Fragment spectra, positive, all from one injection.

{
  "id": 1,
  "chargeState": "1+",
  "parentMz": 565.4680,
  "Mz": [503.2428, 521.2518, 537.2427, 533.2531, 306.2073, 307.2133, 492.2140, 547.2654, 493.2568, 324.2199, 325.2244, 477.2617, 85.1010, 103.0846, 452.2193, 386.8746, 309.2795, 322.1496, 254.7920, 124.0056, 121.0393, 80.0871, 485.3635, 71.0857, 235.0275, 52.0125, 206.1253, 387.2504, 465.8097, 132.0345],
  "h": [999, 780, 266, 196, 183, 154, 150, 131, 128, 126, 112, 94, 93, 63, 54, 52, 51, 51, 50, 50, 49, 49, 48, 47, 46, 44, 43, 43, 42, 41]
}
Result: The ion is C31H65O8+. This scan alone may not settle the call. Elutes at 10.9 min.

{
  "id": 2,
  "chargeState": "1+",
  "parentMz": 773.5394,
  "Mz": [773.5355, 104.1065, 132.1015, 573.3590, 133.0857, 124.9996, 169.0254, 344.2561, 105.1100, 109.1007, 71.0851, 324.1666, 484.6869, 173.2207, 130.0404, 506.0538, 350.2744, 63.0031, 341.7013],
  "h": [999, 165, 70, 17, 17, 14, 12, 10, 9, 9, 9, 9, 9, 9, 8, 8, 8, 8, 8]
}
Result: Tentative composition C40H78NaO12+. Another ion of the same compound would help confirm this. Elutes at 11.4 min.

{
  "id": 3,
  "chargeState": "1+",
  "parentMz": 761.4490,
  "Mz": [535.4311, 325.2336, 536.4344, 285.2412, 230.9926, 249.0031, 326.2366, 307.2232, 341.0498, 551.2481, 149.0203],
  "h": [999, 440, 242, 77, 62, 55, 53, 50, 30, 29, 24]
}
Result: Tentatively the lipid SQDG 28:0 (C37H70O12S, [M+Na]+). (p = 0.69). Elutes at 12.1 min.
Peak assignments: m/z 230.9926 C6H8NaO6S+; m/z 285.2412 C17H33O3+; m/z 307.2232 C17H32NaO3+; m/z 325.2336 C17H34NaO4+

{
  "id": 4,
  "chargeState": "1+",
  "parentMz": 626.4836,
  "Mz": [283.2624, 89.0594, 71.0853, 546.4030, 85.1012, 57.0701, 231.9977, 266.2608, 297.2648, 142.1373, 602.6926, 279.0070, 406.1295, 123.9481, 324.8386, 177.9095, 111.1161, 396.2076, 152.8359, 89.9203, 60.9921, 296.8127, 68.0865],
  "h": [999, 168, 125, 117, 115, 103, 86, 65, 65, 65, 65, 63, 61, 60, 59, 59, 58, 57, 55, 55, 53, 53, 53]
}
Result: Tentative composition C32H68NO10+. (p = 0.64). Elutes at 10.8 min.
Peak assignments: m/z 57.0701 C4H9+; m/z 60.9921 CHO3+; m/z 71.0853 C5H11+; m/z 85.1012 C6H13+; m/z 89.0594 C4H9O2+; m/z 111.1161 C8H15+; m/z 283.2624 C18H35O2+

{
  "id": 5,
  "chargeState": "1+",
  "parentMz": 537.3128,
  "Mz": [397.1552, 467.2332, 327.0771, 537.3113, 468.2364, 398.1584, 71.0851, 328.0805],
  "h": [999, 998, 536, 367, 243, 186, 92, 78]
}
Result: Tentatively tris[4-(2-methylbutan-2-yl)phenyl] phosphate, CCC(C)(C)c1ccc(OP(=O)(Oc2ccc(C(C)(C)CC)cc2)Oc2ccc(C(C)(C)CC)cc2)cc1 or a related isomer (C33H45O4P, [M+H]+). (p = 0.50). Elutes at 11.7 min.
Candidates for C33H45O4P [M+H]+, with the chance of each: tris[4-(2-methylbutan-2-yl)phenyl] phosphate, CCC(C)(C)c1ccc(OP(=O)(Oc2ccc(C(C)(C)CC)cc2)Oc2ccc(C(C)(C)CC)cc2)cc1: 0.42; tris[2-(2-methylbutan-2-yl)phenyl] phosphate, CCC(C)(C)c1ccccc1OP(=O)(Oc1ccccc1C(C)(C)CC)Oc1ccccc1C(C)(C)CC: 0.10; none of these: 0.48
Peak assignments: m/z 71.0851 C5H11+; m/z 327.0771 C18H16O4P+; m/z 397.1552 C23H26O4P+; m/z 467.2332 C28H36O4P+ loss of C5H10; m/z 537.3113 C33H46O4P+ (precursor)

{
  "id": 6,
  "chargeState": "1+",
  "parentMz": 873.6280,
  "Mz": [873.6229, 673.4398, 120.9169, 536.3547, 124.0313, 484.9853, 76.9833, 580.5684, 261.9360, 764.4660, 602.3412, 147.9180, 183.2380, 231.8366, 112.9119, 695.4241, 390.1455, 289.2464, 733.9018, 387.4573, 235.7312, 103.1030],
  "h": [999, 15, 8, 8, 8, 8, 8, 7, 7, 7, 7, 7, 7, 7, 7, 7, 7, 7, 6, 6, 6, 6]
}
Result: The ion is C46H90NaO13+. Another ion of the same compound would help confirm this. Elutes at 12.5 min.

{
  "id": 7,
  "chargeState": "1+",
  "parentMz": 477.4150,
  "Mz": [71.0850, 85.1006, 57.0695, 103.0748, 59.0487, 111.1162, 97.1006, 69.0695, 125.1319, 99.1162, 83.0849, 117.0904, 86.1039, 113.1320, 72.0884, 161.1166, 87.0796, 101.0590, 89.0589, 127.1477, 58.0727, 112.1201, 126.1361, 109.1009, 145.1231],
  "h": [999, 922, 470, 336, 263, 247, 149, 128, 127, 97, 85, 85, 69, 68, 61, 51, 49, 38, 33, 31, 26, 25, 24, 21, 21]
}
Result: Tentative composition C27H57O6+. (p = 0.53). Elutes at 11.1 min.
Candidates for C27H56O6 [M+H]+, with the chance of each: CCCCCCCCCCCCCCOCC(C)OCC(C)OCC(C)OCCOCCO: 0.06; CCCCCCCCCCCCOCC(C)OCC(C)OCC(C)OCC(C)OCC(C)O (in silico): 0.05; CCCCCCCCCCCCCOCC(C)OCC(C)OCC(C)OCC(C)OCCO (in silico): 0.04; none of these: 0.85
Peak assignments: m/z 57.0695 C4H9+; m/z 59.0487 C3H7O+; m/z 69.0695 C5H9+; m/z 71.0850 C5H11+; m/z 83.0849 C6H11+; m/z 85.1006 C6H13+; m/z 87.0796 C5H11O+; m/z 97.1006 C7H13+; m/z 99.1162 C7H15+; m/z 103.0748 C5H11O2+; m/z 111.1162 C8H15+; m/z 113.1320 C8H17+; m/z 117.0904 C6H13O2+; m/z 125.1319 C9H17+; m/z 161.1166 C8H17O3+

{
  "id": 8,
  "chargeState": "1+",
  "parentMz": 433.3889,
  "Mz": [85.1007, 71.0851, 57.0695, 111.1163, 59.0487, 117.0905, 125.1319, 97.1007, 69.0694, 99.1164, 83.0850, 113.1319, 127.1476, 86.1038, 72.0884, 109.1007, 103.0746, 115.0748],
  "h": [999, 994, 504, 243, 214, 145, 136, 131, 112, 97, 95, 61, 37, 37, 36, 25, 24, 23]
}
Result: Likely formula C25H52O5 ([M+H]+, ion C25H53O5+). Likely class: Organooxygen compounds. (p = 0.87). Elutes at 11.1 min.
Candidates for C25H52O5 [M+H]+, with the chance of each: CCCCCCCCCCCCCOCC(C)OCC(C)OCC(C)OCC(C)O (in silico): 0.16; none of these: 0.84
Peak assignments: m/z 57.0695 C4H9+; m/z 59.0487 C3H7O+; m/z 69.0694 C5H9+; m/z 71.0851 C5H11+; m/z 83.0850 C6H11+; m/z 85.1007 C6H13+; m/z 97.1007 C7H13+; m/z 99.1164 C7H15+; m/z 111.1163 C8H15+; m/z 113.1319 C8H17+; m/z 117.0905 C6H13O2+; m/z 125.1319 C9H17+

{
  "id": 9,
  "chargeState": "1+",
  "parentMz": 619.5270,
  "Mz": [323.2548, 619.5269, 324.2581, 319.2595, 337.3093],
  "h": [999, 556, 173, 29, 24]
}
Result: Tentative composition C37H72NaO5+. (p = 0.60). Elutes at 11.2 min.
Candidates for C37H72O5 [M+Na]+, with the chance of each: (18-methoxy-18-oxooctadecan-7-yl) 12-hydroxyoctadecanoate, CCCCCCC(O)CCCCCCCCCCC(=O)OC(CCCCCC)CCCCCCCCCCC(=O)OC: 0.30; none of these: 0.70
Peak assignments: m/z 323.2548 C18H36NaO3+; m/z 619.5269 C37H72NaO5+ (precursor)

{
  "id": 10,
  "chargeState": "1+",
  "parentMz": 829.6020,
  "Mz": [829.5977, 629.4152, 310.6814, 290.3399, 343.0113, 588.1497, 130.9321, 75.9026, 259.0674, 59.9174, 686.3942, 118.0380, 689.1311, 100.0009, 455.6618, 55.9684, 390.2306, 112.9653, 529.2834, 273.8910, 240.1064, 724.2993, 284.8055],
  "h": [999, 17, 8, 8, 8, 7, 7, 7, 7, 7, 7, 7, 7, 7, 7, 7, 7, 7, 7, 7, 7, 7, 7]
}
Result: The ion is C44H86NaO12+. Another ion of the same compound would help confirm this. Elutes at 12.6 min.

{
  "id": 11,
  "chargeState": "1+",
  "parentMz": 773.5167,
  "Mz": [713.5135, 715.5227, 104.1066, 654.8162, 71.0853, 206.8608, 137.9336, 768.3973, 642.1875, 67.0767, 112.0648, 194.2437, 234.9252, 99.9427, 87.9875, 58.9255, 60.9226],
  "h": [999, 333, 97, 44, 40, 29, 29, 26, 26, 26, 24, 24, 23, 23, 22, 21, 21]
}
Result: Tentative composition C40H78KO11+. Another ion of the same compound would help confirm this. Elutes at 12.0 min.

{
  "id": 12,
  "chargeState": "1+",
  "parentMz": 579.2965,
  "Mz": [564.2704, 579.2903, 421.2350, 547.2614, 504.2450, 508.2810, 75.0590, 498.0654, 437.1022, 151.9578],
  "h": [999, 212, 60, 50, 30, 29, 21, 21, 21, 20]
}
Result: Tentative composition C35H39N4O4+. This scan alone may not settle the call. (p = 0.72). Elutes at 11.6 min.
Candidates for C35H38N4O4 [M+H]+, with the chance of each: CCC1=C(C)C2=NC1=CC1=C(C)C3=C(O)CC(=C4NC(=C(C)C5=NC(=C2)C(C(C)=O)=C5C)C(C)C4CCC(=O)OC)C3=N1: 0.09; CCC(O)=C1C2=NC(=C1C)C=C1NC(=C3CC(=O)C4=C(C)C(=CC5=NC(=C2)C(C)=C5CC)N=C34)C(CCC(=O)OC)C1C: 0.06; none of these: 0.85
Peak assignments: m/z 421.2350 C27H33O4+; m/z 564.2704 C34H36N4O4+•; m/z 579.2903 C35H39N4O4+ (precursor)

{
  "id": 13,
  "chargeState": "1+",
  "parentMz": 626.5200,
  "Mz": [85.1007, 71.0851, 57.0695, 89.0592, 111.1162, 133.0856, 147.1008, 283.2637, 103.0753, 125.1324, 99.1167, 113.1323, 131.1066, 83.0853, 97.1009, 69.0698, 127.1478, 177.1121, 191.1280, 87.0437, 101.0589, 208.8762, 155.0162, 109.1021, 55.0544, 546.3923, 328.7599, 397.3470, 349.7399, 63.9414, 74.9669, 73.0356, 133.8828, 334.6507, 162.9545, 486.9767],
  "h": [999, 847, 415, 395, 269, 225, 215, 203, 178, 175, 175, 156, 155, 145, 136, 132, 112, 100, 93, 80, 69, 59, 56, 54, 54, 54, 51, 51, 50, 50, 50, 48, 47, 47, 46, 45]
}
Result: Tentatively CCCCCCCCCCCCCCOCC(C)OCC(C)OCC(C)OCCOCCOCCOCCOCCO or a related isomer (C33H68O9, [M+NH4]+). Likely class: Organooxygen compounds. (p = 0.51). Elutes at 10.8 min.
Candidates for C33H68O9 [M+NH4]+, with the chance of each: CCCCCCCCCCCCCOCC(C)OCC(C)OCC(C)OCC(C)OCCOCCOCCOCCO: 0.22; CCCCCCCCCCCCCCOCC(C)OCC(C)OCC(C)OCCOCCOCCOCCOCCO: 0.07; CCCCCCCCCCCCOCC(C)OCC(C)OCC(C)OCC(C)OCC(C)OCCOCCOCCO: 0.04; none of these: 0.67
Peak assignments: m/z 55.0544 C4H7+; m/z 57.0695 C4H9+; m/z 69.0698 C5H9+; m/z 71.0851 C5H11+; m/z 83.0853 C6H11+; m/z 85.1007 C6H13+; m/z 87.0437 C4H7O2+; m/z 97.1009 C7H13+; m/z 99.1167 C7H15+; m/z 101.0589 C5H9O2+; m/z 103.0753 C5H11O2+; m/z 111.1162 C8H15+; m/z 113.1323 C8H17+; m/z 125.1324 C9H17+; m/z 127.1478 C9H19+; m/z 131.1066 C7H15O2+; m/z 147.1008 C7H15O3+; m/z 191.1280 C9H19O4+

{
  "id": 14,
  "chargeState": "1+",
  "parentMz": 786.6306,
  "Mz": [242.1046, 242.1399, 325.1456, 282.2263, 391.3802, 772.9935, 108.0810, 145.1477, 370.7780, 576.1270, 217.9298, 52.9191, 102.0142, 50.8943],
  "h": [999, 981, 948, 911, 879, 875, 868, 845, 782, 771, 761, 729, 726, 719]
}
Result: The ion is C41H88NO12+. This scan alone may not settle the call. Elutes at 11.1 min.

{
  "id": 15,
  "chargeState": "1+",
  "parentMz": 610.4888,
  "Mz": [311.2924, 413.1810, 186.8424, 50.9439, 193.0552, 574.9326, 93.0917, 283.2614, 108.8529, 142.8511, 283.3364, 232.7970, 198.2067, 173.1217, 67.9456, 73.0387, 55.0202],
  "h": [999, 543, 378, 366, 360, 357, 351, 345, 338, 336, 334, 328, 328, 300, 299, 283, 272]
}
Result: Tentative composition C32H68NO9+. This scan alone may not settle the call. Elutes at 11.2 min.

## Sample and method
Source given for the study: environmental samples
Acquired on: LTQ Orbitrap Elite
This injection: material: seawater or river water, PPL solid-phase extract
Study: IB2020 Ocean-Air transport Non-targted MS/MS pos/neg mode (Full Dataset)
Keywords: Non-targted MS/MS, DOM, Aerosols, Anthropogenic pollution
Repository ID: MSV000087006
